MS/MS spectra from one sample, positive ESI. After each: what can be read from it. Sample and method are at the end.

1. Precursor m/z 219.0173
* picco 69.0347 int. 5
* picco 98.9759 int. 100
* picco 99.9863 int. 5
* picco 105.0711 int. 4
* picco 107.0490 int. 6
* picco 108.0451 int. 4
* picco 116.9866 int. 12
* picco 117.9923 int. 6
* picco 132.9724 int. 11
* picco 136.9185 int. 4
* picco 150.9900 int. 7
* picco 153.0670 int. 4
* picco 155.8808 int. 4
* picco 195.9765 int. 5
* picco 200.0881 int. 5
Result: Reads as inorganic or metal-containing ion. A better scan would help confirm this. Confidence 0.78. Observed at 2.6 min.

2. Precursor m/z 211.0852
* picco 70.0678 int. 6
* picco 88.9096 int. 8
* picco 126.0761 int. 7
* picco 129.0561 int. 7
* picco 130.9628 int. 7
* picco 168.0683 int. 85 [C11H8N2+•]
* picco 169.0687 int. 14
* picco 181.9592 int. 6
* picco 182.0910 int. 6
* picco 183.0903 int. 28 [C12H11N2+ (CO lost)]
* picco 184.0910 int. 8
* picco 196.0635 int. 47 [C12H8N2O+•]
* picco 197.0511 int. 5
* picco 211.0865 int. 100 [C13H11N2O+ precursor]
Result: Likely Pyocyanin, C[n+]1c2ccccc2nc2c([O-])cccc21 (C13H10N2O, [M+H]+). A better scan would help confirm this. Confidence 0.70. Observed at 1.1 min.
Ranked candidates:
- Pyocyanin, C[n+]1c2ccccc2nc2c([O-])cccc21 as [M+H]+ (70%)
- C[n+]1c2ccccc2nc2cc(O)ccc21 as [M]+ (8%)
- something else (22%)

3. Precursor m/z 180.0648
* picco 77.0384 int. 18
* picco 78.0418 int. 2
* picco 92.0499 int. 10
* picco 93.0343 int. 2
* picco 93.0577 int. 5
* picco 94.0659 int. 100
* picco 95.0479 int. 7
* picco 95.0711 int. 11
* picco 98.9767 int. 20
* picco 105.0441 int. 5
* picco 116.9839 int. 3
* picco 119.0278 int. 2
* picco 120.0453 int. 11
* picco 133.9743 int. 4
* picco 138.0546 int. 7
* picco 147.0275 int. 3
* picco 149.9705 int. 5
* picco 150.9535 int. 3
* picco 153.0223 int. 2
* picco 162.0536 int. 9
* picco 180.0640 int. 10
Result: The ion is C9H10NO3+. A better scan would help confirm this. Observed at 2.5 min.

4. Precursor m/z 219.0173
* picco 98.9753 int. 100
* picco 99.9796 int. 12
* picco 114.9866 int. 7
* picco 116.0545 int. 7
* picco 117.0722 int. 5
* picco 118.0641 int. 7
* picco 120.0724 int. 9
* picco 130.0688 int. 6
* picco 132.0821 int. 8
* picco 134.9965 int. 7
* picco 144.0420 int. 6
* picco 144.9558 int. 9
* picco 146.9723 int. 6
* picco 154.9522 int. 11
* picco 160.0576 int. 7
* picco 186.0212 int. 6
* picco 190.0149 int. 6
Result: Reads as inorganic or metal-containing ion. A better scan would help confirm this. Confidence 0.78. Observed at 2.6 min.

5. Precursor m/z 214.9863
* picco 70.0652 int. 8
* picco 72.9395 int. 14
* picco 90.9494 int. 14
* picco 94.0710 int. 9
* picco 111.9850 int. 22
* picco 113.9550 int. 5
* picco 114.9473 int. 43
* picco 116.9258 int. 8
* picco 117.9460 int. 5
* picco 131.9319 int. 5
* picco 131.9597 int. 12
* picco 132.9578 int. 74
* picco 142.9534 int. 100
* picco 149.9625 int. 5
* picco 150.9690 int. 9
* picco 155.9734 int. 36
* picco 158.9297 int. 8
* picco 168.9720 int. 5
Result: Reads as inorganic or metal-containing ion. Confidence 0.80. Observed at 1.2 min.

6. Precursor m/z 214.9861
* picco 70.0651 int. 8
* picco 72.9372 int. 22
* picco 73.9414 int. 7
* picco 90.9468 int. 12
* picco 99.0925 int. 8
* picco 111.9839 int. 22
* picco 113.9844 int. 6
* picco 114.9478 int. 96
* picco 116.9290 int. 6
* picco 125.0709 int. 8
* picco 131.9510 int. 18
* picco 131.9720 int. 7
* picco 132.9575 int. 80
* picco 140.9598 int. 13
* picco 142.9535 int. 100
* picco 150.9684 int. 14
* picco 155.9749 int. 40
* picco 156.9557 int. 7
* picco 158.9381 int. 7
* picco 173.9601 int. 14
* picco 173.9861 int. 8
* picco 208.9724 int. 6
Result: Reads as inorganic or metal-containing ion. Confidence 0.80. Observed at 1.0 min.

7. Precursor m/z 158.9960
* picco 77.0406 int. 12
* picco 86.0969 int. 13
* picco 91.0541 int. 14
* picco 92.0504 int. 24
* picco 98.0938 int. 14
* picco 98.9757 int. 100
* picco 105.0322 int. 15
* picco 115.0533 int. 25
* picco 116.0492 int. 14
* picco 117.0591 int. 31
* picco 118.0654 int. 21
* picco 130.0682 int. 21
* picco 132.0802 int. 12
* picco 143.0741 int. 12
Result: Likely iron adduct ion: FeC2H7N4O+. A better scan would help confirm this. Confidence 0.75. Observed at 2.4 min.

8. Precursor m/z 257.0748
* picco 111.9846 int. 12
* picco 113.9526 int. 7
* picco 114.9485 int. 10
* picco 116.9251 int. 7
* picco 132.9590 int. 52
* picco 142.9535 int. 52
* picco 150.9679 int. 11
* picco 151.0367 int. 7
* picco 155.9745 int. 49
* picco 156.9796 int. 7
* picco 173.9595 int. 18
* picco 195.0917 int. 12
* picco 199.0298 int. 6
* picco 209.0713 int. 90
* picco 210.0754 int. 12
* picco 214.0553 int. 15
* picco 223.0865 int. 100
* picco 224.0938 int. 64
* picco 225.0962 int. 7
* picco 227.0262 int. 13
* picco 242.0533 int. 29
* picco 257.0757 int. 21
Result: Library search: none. Ranked ion formulas (unconfirmed): C14H13N2OS+ (score 0.13, explains 44%). Precursor loses H2S to 223.0865, CH4S to 209.0713. Observed at 2.7 min.

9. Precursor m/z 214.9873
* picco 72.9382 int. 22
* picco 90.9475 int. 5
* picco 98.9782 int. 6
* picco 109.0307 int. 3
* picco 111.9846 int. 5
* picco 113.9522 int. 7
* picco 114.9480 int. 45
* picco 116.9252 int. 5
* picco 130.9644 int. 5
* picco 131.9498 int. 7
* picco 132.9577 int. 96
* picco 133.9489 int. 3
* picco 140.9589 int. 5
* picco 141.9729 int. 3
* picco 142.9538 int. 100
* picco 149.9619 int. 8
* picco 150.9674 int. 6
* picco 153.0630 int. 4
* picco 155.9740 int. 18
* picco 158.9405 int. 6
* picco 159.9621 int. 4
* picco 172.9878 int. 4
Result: Reads as inorganic or metal-containing ion. Confidence 0.80. Observed at 0.9 min.

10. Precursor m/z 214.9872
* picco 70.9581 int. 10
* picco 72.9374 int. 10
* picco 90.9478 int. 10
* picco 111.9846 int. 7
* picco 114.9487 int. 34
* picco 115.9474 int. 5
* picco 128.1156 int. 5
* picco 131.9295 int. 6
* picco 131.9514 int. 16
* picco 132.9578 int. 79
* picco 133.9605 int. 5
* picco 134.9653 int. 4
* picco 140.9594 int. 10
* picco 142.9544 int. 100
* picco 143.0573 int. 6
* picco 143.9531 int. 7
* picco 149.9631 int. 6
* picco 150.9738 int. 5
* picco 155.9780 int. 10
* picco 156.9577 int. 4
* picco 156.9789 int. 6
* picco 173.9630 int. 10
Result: Reads as inorganic or metal-containing ion. Confidence 0.80. Observed at 0.7 min.

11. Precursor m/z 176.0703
* picco 67.0185 int. 10 [C4H3O+ (C6H7NO lost)]
* picco 68.0132 int. 8 [C3H2NO+ (C7H8O lost)]
* picco 68.9940 int. 8
* picco 77.0395 int. 7
* picco 98.9758 int. 20
* picco 106.0651 int. 6 [C7H8N+ (C3H2O2 lost)]
* picco 114.9581 int. 6
* picco 115.0594 int. 6
* picco 127.9394 int. 6
* picco 130.0640 int. 34 [C9H8N+ (CH2O2 lost)]
* picco 131.0696 int. 7
* picco 134.0595 int. 17 [C8H8NO+ (C2H2O lost)]
* picco 135.9735 int. 6
* picco 138.9562 int. 13
* picco 144.0467 int. 7
* picco 145.0757 int. 5
* picco 157.0767 int. 9
* picco 158.0585 int. 22
* picco 159.0679 int. 100 [C10H9NO+•]
* picco 160.0728 int. 28
* picco 172.0435 int. 6
* picco 176.0707 int. 28 [C10H10NO2+ precursor]
Result: Likely formula C10H9NO2 ([M+H]+, ion C10H10NO2+). A better scan would help confirm this. Confidence 0.92. Observed at 2.6 min.
Ranked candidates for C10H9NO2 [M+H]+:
- 6-Methoxyquinoline N-oxide, COc1ccc2c(ccc[n+]2[O-])c1 (8%)
- Cc1cc(O)c2ccccc2[n+]1[O-] (in silico) (6%)
- 2-methoxy-1-oxidoquinolin-1-ium, COc1ccc2ccccc2[n+]1[O-] (3%)
- something else (83%)

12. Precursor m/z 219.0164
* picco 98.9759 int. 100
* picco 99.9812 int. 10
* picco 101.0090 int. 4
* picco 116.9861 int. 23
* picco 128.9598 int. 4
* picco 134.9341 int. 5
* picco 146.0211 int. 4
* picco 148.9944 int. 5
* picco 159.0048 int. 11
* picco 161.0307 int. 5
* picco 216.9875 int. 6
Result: Reads as inorganic or metal-containing ion. Confidence 0.80. Observed at 1.7 min.

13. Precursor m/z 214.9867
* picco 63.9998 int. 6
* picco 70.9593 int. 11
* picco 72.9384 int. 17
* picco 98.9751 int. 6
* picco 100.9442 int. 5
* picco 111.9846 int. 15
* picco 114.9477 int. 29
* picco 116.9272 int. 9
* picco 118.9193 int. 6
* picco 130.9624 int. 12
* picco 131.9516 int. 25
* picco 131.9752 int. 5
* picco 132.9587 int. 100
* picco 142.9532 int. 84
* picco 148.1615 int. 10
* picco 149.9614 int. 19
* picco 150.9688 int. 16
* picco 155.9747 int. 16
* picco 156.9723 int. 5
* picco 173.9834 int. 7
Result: Reads as inorganic or metal-containing ion. Confidence 0.80. Observed at 1.3 min.

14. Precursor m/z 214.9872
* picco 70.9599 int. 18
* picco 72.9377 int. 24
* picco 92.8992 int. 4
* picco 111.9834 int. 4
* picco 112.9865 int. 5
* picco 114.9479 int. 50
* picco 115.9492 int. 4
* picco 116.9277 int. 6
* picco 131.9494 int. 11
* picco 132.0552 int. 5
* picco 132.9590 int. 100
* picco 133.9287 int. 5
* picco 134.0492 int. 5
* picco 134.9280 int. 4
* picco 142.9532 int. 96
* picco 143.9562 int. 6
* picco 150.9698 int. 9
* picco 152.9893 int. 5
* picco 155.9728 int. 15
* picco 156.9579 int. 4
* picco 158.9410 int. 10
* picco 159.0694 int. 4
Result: Reads as inorganic or metal-containing ion. Confidence 0.80. Observed at 0.6 min.

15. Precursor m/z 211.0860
* picco 83.0610 int. 3
* picco 130.9288 int. 2
* picco 131.0617 int. 2
* picco 132.9139 int. 3
* picco 140.9617 int. 4
* picco 142.0648 int. 3 [C10H8N+ (C3H3NO lost)]
* picco 166.0620 int. 3
* picco 168.0676 int. 47 [C11H8N2+•]
* picco 169.0715 int. 4
* picco 183.0901 int. 30 [C12H11N2+ (CO lost)]
* picco 184.0955 int. 4
* picco 185.0730 int. 2
* picco 192.0686 int. 2
* picco 196.0614 int. 47
* picco 197.0662 int. 3
* picco 211.0850 int. 100 [C13H11N2O+ precursor]
Result: Likely formula C13H10N2O ([M+H]+, ion C13H11N2O+). A better scan would help confirm this. Confidence 0.89. Observed at 1.6 min.
Ranked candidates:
- Pyocyanin, C[n+]1c2ccccc2nc2c([O-])cccc21 as [M+H]+ (32%)
- C[n+]1c2ccccc2nc2cc(O)ccc21 as [M]+ (9%)
- something else (59%)

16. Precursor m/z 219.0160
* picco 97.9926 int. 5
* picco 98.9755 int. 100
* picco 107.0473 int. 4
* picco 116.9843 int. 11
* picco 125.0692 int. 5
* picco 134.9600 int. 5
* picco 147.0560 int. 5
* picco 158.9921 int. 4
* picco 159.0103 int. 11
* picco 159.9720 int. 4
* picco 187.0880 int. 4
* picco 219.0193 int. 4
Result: Reads as inorganic or metal-containing ion. Confidence 0.80. Observed at 2.0 min.

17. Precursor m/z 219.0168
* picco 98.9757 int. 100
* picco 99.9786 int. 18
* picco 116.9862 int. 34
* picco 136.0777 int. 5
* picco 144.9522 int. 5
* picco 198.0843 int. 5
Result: Reads as inorganic or metal-containing ion. Confidence 0.80. Observed at 1.4 min.

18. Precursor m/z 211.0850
* picco 107.9317 int. 6
* picco 109.9926 int. 4
* picco 111.0635 int. 6
* picco 127.9565 int. 5
* picco 143.0589 int. 6
* picco 147.9621 int. 5
* picco 151.0827 int. 4
* picco 168.0686 int. 54 [C11H8N2+•]
* picco 169.0720 int. 5
* picco 170.0725 int. 4
* picco 183.0886 int. 26
* picco 184.0928 int. 13
* picco 193.0751 int. 7 [C13H9N2+ (H2O lost)]
* picco 196.0619 int. 52 [C12H8N2O+•]
* picco 197.0641 int. 4
* picco 211.0857 int. 100 [C13H11N2O+ precursor]
Result: Likely formula C13H10N2O ([M+H]+, ion C13H11N2O+). A better scan would help confirm this. Confidence 0.83. Observed at 1.3 min.
Ranked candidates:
- Pyocyanin, C[n+]1c2ccccc2nc2c([O-])cccc21 as [M+H]+ (30%)
- C[n+]1c2ccccc2nc2cc(O)ccc21 as [M]+ (3%)
- something else (67%)

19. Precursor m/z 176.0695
* picco 71.9635 int. 5
* picco 84.0829 int. 4
* picco 91.0543 int. 3
* picco 98.9762 int. 6
* picco 103.0542 int. 5 [C8H7+ (C2H3NO2 lost)]
* picco 105.0341 int. 4 [C7H5O+ (C3H5NO lost)]
* picco 115.0523 int. 6
* picco 116.0509 int. 3
* picco 119.0377 int. 4
* picco 120.0430 int. 8
* picco 130.0657 int. 23 [C9H8N+ (CH2O2 lost)]
* picco 131.0022 int. 3
* picco 132.0748 int. 3
* picco 135.0659 int. 3
* picco 144.0411 int. 6
* picco 145.0868 int. 6
* picco 154.0650 int. 5
* picco 158.0615 int. 13
* picco 159.0674 int. 100 [C10H9NO+•]
* picco 160.0725 int. 10
* picco 172.0329 int. 5
* picco 176.0696 int. 16 [C10H10NO2+ precursor]
Result: Likely formula C10H9NO2 ([M+H]+, ion C10H10NO2+). A better scan would help confirm this. Confidence 0.92. Observed at 2.6 min.
Ranked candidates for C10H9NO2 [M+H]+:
- 6-Methoxyquinoline N-oxide, COc1ccc2c(ccc[n+]2[O-])c1 (8%)
- Cc1cc(O)c2ccccc2[n+]1[O-] (in silico) (6%)
- 2-methoxy-1-oxidoquinolin-1-ium, COc1ccc2ccccc2[n+]1[O-] (3%)
- something else (83%)

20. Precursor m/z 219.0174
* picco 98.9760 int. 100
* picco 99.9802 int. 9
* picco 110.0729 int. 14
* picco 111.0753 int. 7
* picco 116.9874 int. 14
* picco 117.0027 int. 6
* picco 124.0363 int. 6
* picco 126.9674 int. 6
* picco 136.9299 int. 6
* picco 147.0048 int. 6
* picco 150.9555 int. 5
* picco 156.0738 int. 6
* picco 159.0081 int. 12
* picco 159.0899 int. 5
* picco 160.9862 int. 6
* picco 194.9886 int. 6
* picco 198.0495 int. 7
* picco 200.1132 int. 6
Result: Reads as inorganic or metal-containing ion. Confidence 0.80. Observed at 2.3 min.

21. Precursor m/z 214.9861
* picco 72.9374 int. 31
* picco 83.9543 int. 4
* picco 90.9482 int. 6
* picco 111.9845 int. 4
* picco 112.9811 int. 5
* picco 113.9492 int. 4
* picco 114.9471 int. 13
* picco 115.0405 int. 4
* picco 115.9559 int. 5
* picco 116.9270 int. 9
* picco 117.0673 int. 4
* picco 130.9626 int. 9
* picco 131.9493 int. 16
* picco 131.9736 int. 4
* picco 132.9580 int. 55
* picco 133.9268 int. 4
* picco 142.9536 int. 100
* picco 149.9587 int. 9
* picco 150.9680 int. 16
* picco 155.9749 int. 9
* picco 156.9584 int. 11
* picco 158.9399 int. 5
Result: Reads as inorganic or metal-containing ion. Confidence 0.80. Observed at 1.2 min.

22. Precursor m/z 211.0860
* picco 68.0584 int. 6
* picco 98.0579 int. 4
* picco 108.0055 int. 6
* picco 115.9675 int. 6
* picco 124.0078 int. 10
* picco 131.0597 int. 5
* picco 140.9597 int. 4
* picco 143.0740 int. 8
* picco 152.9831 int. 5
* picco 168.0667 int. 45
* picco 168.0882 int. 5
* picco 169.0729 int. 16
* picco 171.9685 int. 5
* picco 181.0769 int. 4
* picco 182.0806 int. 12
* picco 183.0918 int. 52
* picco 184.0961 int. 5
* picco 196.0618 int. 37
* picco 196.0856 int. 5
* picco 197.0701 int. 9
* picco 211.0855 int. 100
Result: The ion is C13H11N2O+. A better scan would help confirm this. Observed at 1.3 min.

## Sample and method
Sample origin: Pseudomonas aeruginosa
Mass spectrometer: impact
Time: 72 h
Porcine gastric mucin % w/v: 0.5
Medium: SCFM3 artificial sputum medium
Strain: PAO1
Setting: static 24-well plate, 37 C
Dataset: Artificial Sputum Medium Formulation Impacts Psuedomonas aeruginosa Chemotype
Tags: artificial sputum medium, ASM, Biofilm
MassIVE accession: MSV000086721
